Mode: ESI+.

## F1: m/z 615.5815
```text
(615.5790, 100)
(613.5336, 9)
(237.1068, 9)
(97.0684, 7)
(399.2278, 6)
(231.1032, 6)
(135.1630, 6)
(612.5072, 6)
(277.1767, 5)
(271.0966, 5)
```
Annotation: The ion is C38H76N2NaO2+. Another ion of the same compound would help confirm this. Retention 11.9 min.

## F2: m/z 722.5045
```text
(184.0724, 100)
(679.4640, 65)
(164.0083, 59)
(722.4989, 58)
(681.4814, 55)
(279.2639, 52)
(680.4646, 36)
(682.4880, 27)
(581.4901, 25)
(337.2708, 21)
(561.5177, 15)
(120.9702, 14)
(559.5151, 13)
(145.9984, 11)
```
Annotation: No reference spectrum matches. Candidate ion formulas, none certain: C39H74NNaO7P+, score 0.12. Retention 12.6 min.

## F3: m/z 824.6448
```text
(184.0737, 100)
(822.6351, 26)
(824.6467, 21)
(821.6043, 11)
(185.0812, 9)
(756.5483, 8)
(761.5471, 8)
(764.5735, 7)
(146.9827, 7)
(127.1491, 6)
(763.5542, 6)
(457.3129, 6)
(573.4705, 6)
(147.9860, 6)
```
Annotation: Likely formula C48H90NO7P ([M+H]+, ion C48H91NO7P+). A better scan would help confirm this. Estimated probability 0.77. Retention 12.3 min.
Peaks: 824.6467 C48H91NO7P+ precursor; 185.0812 C9H13O4+; 146.9827 C4H4O4P+; 127.1491 C9H19+

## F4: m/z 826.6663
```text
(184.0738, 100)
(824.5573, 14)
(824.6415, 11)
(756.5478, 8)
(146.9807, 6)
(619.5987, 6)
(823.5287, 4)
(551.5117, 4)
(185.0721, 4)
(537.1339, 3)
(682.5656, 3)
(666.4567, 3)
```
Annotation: Likely formula C48H92NO7P ([M+H]+, ion C48H93NO7P+). Estimated probability 0.79. Retention 12.7 min.
Peaks: 619.5987 C41H79O3+

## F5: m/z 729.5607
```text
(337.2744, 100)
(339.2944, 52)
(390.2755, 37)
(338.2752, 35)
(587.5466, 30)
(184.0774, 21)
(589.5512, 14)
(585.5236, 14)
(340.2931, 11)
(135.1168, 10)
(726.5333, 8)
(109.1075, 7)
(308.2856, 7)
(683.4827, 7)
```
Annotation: Tentatively the lipid PE O-36:3 (C41H78NO7P, [M+H]+). The selected precursor is its M+1 isotope peak. Estimated probability 0.65. Retention 12.9 min.

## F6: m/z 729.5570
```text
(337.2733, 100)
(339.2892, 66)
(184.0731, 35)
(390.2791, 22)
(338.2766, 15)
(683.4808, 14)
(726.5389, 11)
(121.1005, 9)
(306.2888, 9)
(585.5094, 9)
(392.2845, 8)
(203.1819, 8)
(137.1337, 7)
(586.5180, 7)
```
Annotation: Tentative composition C41H79NO7P+. The selected precursor is its M+1 isotope peak. Estimated probability 0.80. Retention 12.4 min.

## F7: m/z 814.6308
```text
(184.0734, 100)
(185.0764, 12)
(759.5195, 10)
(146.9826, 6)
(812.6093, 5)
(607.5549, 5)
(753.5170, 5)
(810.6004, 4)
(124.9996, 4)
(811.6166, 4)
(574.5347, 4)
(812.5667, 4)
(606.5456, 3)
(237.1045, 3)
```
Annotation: Likely formula C46H88NO8P ([M+H]+, ion C46H89NO8P+). Estimated probability 0.97. Retention 11.7 min.
Peaks: 146.9826 C4H4O4P+

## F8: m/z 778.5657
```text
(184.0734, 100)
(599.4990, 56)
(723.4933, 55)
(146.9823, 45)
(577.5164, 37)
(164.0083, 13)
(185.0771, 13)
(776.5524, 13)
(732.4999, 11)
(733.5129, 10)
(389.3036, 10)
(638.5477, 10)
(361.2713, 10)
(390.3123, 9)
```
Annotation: Tentative composition C45H81NO7P+. A better scan would help confirm this. Estimated probability 0.74. Retention 12.4 min.
Peaks: 733.5129 C43H74O7P+ (loss of C2H7N); 577.5164 C37H69O4+; 389.3036 C25H41O3+; 361.2713 C23H37O3+

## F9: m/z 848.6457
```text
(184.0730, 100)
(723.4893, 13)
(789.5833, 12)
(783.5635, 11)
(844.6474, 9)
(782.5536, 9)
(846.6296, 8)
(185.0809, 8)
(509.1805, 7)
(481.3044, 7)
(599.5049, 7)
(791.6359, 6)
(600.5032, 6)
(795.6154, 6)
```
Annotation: Likely the lipid PC O-42:6 (C50H90NO7P, [M+H]+). A better scan would help confirm this. Estimated probability 0.72. Retention 11.8 min.
Peaks: 791.6359 C48H88O6P+ (loss of C2H3NO); 789.5833 C47H82O7P+ (loss of C3H9N); 599.5049 C39H67O4+; 481.3044 C27H46O5P+; 185.0809 C9H13O4+

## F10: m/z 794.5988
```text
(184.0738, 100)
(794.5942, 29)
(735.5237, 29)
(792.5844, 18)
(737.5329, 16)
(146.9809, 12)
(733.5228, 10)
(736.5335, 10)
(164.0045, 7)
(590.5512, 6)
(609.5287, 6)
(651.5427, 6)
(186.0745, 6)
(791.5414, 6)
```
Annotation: Likely formula C46H84NO7P ([M+H]+, ion C46H85NO7P+). A better scan would help confirm this. Estimated probability 0.76. Retention 12.7 min.
Peaks: 794.5942 C46H85NO7P+ precursor; 735.5237 C43H76O7P+ (loss of C3H9N); 651.5427 C40H76O4P+ (loss of C6H9NO3); 590.5512 C38H72NO3+; 186.0745 C8H12NO4+

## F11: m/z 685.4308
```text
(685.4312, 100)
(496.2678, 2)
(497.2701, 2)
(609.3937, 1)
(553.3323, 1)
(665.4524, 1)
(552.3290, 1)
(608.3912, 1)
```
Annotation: Tentative composition C42H63NaO4P+. Another ion of the same compound would help confirm this. Retention 13.0 min.

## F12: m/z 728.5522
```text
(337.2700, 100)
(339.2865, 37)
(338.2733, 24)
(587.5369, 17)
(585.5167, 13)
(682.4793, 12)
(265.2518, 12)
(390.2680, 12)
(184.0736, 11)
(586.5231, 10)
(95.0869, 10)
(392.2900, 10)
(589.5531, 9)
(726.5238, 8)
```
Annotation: Tentative composition C41H79NO7P+. Class: Glycerophospholipids. Estimated probability 0.75. Retention 12.0 min.
Peaks: 589.5531 C39H73O3+ (loss of C2H6NO4P); 587.5369 C39H71O3+ (loss of C2H8NO4P); 392.2900 C20H43NO4P+; 339.2865 C21H39O3+; 337.2700 C21H37O3+; 265.2518 C18H33O+

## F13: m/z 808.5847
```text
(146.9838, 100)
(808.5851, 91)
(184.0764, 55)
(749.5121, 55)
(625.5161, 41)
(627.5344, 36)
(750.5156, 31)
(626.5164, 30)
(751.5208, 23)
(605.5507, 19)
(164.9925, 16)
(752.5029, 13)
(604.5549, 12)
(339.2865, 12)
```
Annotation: Likely the lipid PC 38:5 (C46H82NO8P, [M+H]+). Estimated probability 0.89. Retention 12.1 min.
Peaks: 808.5851 C46H83NO8P+ precursor; 751.5208 C43H76O8P+ (loss of C3H7N); 749.5121 C43H74O8P+ (loss of C3H9N); 627.5344 C41H71O4+ (loss of C5H12NO4P); 605.5507 C39H73O4+; 339.2865 C21H39O3+; 146.9838 C4H4O4P+

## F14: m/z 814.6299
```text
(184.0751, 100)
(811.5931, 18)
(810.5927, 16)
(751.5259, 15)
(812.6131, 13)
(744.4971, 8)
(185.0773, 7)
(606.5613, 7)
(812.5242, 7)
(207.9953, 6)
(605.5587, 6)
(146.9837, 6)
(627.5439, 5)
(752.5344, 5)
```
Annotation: Likely formula C46H88NO8P ([M+H]+, ion C46H89NO8P+). Estimated probability 0.97. Retention 12.8 min.
Peaks: 627.5439 C38H76O4P+ (loss of C8H13NO4); 606.5613 C35H77NO4P+; 146.9837 C4H4O4P+

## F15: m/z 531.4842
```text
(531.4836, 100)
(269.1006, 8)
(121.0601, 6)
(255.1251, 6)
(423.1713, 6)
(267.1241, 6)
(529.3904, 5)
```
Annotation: Tentative composition C32H64N2NaO2+. Another ion of the same compound would help confirm this. Retention 12.1 min.

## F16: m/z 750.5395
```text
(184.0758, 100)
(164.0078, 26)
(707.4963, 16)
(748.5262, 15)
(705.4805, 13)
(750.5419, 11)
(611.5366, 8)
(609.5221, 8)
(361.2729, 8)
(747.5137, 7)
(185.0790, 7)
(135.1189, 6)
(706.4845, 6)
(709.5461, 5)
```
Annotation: The ion is C43H77NO7P+. A better scan would help confirm this. Estimated probability 0.91. Retention 12.4 min.
Peaks: 750.5419 C43H77NO7P+ precursor; 707.4963 C41H72O7P+ (loss of C2H5N); 705.4805 C41H70O7P+ (loss of C2H7N); 611.5366 C41H71O3+ (loss of C2H6NO4P); 609.5221 C41H69O3+ (loss of C2H8NO4P); 361.2729 C23H37O3+

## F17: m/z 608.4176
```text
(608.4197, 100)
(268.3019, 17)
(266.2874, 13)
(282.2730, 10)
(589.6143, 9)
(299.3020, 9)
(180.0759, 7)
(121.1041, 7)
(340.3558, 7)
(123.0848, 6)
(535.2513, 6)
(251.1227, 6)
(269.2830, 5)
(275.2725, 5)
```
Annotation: Tentative composition C36H60NNaO3P+. Another ion of the same compound would help confirm this. Retention 11.8 min.

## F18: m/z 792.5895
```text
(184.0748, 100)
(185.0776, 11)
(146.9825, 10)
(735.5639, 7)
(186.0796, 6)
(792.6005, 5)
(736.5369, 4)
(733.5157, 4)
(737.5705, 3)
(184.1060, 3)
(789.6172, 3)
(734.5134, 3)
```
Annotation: Likely formula C46H84NO8P ([M+H-H2O]+, ion C46H83NO7P+). Estimated probability 0.82. Retention 11.8 min.
Peaks: 735.5639 C44H80O6P+ (loss of C2H3NO); 146.9825 C4H4O4P+

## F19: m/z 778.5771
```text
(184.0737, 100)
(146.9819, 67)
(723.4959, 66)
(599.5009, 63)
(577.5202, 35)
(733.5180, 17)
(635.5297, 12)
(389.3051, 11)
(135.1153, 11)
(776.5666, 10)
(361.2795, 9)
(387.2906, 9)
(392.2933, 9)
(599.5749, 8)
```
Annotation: Tentative composition C45H81NO7P+. Retention 12.9 min.
Peaks: 733.5180 C43H74O7P+ (loss of C2H7N); 599.5749 C41H75O2+ (loss of C4H6NO5P); 599.5009 C39H67O4+ (loss of C6H14NO3P); 577.5202 C37H69O4+; 389.3051 C25H41O3+; 387.2906 C25H39O3+; 135.1153 C10H15+

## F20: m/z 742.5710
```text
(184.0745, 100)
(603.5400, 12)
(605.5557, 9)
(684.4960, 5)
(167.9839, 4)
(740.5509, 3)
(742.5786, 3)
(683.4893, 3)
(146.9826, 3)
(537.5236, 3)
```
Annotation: Likely formula C42H80NO7P ([M+H]+, ion C42H81NO7P+). Estimated probability 0.90. Retention 12.2 min.
Peaks: 742.5786 C42H81NO7P+ precursor; 684.4960 C38H71NO7P+ (loss of C4H10)

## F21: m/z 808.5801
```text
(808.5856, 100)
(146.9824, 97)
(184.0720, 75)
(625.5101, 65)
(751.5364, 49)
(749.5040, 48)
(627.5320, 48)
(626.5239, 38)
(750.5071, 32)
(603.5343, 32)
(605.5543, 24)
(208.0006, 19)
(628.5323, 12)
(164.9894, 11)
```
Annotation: Likely the lipid PC 38:5 (C46H82NO8P, [M+H]+). Estimated probability 0.88. Retention 12.6 min.
Peaks: 808.5856 C46H83NO8P+ precursor; 750.5071 C42H73NO8P+ (loss of C4H10); 749.5040 C43H74O8P+ (loss of C3H9N); 627.5320 C41H71O4+ (loss of C5H12NO4P); 605.5543 C39H73O4+; 603.5343 C39H71O4+; 146.9824 C4H4O4P+

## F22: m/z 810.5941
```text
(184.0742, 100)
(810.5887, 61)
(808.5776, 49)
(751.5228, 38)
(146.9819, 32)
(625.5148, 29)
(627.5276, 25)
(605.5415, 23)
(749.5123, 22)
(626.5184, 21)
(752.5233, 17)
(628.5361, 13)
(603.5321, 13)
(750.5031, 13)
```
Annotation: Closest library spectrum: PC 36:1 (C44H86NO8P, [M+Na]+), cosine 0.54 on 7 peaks; too weak to name it. Formula: undetermined. Neutral losses: C3H9N to 751.5228. Retention 13.0 min.

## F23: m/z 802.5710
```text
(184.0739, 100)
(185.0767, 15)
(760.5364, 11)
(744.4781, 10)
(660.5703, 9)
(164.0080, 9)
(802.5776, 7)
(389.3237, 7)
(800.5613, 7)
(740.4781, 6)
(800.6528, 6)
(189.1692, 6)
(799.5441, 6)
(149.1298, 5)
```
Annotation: Tentative composition C47H81NO7P+. A better scan would help confirm this. Estimated probability 0.66. Retention 12.5 min.

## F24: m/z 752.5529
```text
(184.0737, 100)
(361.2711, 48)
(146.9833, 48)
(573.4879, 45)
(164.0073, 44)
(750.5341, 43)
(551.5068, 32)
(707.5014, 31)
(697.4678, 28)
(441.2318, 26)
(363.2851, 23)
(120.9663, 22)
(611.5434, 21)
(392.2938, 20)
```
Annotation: The ion is C43H79NO7P+. Class: Glycerophospholipids. A better scan would help confirm this. Estimated probability 0.92. Retention 12.0 min.
Peaks: 707.5014 C41H72O7P+ (loss of C2H7N); 611.5434 C41H71O3+ (loss of C2H8NO4P); 573.4879 C37H65O4+ (loss of C6H14NO3P); 363.2851 C23H39O3+; 361.2711 C23H37O3+; 146.9833 C4H4O4P+

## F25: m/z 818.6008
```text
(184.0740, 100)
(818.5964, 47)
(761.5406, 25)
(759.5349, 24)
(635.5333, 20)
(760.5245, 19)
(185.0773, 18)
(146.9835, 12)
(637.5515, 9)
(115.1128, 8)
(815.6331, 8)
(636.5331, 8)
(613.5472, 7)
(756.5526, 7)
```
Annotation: Likely formula C48H84NO7P ([M+H]+, ion C48H85NO7P+). Estimated probability 0.75. Retention 11.7 min.
Peaks: 818.5964 C48H85NO7P+ precursor; 761.5406 C45H78O7P+ (loss of C3H7N); 760.5245 C44H75NO7P+ (loss of C4H10); 759.5349 C45H76O7P+ (loss of C3H9N); 146.9835 C4H4O4P+; 115.1128 C7H15O+

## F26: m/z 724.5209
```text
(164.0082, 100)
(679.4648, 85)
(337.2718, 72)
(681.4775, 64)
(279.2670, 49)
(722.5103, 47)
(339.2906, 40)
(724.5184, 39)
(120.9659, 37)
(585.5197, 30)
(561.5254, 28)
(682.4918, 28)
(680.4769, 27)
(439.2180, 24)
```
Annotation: Tentative composition C41H75NO7P+. A better scan would help confirm this. Estimated probability 0.82. Retention 12.4 min.
Peaks: 724.5184 C41H75NO7P+ precursor; 681.4775 C39H70O7P+ (loss of C2H5N); 679.4648 C39H68O7P+ (loss of C2H7N); 337.2718 C21H37O3+; 279.2670 C19H35O+

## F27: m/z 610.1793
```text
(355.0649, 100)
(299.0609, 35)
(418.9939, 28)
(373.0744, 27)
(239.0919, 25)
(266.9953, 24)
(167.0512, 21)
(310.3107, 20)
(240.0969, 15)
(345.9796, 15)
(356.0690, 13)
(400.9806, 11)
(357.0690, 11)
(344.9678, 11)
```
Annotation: Reads as siloxane background ion. A better scan would help confirm this. Estimated probability 0.93. Retention 12.6 min.

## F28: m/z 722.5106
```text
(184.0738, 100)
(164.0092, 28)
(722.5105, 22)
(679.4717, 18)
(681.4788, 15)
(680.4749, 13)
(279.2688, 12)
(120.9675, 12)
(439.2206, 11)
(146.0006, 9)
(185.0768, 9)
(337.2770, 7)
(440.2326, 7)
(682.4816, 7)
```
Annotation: Tentative composition C41H73NO7P+. Estimated probability 0.75. Retention 11.9 min.
Peaks: 722.5105 C41H73NO7P+ precursor; 681.4788 C39H70O7P+ (loss of C2H3N); 679.4717 C39H68O7P+ (loss of C2H5N); 439.2206 C23H36O6P+; 279.2688 C19H35O+; 164.0092 C4H7NO4P+; 146.0006 C4H5NO3P+; 120.9675 C2H2O4P+

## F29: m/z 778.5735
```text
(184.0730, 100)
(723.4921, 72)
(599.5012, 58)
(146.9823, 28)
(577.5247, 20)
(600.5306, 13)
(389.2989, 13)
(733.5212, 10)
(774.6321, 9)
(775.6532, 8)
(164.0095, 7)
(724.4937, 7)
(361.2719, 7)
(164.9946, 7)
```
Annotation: Tentative composition C45H81NO7P+. Estimated probability 0.76. Retention 11.9 min.
Peaks: 733.5212 C43H74O7P+ (loss of C2H7N); 599.5012 C39H67O4+ (loss of C6H14NO3P); 361.2719 C23H37O3+; 164.9946 C4H6O5P+; 164.0095 C4H7NO4P+; 146.9823 C4H4O4P+

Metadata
Organism: Homo sapiens
MS platform: maXis
Extract: ethyl acetate and methanol
Clinical group: cystic fibrosis
Method: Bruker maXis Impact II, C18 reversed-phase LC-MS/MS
Material: sputum
Data set: Longitudinal CF Sputum Samples
MassIVE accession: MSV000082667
